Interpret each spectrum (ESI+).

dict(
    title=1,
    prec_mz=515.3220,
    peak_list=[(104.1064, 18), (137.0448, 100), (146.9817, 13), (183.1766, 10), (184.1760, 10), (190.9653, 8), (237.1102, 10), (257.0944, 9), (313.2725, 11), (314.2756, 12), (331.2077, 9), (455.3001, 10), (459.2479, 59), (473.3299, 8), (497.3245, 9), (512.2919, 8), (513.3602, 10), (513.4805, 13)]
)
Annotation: By mass alone: 104.1064 C5H14NO+. No confident formula. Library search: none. Eluted at 380 s.

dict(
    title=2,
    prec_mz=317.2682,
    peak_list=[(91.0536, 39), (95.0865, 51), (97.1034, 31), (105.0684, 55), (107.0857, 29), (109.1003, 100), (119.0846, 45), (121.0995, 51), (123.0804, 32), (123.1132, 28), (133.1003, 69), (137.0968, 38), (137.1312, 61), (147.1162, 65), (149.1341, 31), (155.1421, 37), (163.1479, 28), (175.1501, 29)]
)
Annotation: Candidate ion formulas, none certain: C18H37O4+, score 0.53. Top candidate: [M+H]+ of C18H36O4. If C18H37O4+: assigned ions: 163.1479 C12H19+, 155.1421 C10H19O+, 147.1162 C11H15+, 137.1312 C10H17+, 137.0968 C9H13O+, 133.1003 C10H13+, 123.0804 C8H11O+, 119.0846 C9H11+, 109.1003 C8H13+, 107.0857 C8H11+, 95.0865 C7H11+, 91.0536 C7H7+. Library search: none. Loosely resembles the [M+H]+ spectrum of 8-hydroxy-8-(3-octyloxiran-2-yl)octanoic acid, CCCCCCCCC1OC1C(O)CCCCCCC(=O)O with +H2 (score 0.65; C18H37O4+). Eluted at 348 s.

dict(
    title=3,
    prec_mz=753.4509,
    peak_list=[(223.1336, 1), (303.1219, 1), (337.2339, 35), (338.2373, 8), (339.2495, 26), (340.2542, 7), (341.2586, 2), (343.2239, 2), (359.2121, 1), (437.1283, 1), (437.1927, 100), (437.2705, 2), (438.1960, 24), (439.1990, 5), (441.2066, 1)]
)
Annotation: Best ion formula, uncertain: C42H66NaO10+. Eluted at 339 s.
Annotated peaks: 437.1927: C24H30NaO6+ | 339.2495: C18H36NaO4+ | 337.2339: C18H34NaO4+

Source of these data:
Sample origin: Homo sapiens
Mass spectrometer: maXis
Preparation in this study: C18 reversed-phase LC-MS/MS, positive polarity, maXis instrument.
Sample: material: stool; method: C18 LC-MS/MS, positive mode, maXis; clinical group: inflammatory bowel disease
Title: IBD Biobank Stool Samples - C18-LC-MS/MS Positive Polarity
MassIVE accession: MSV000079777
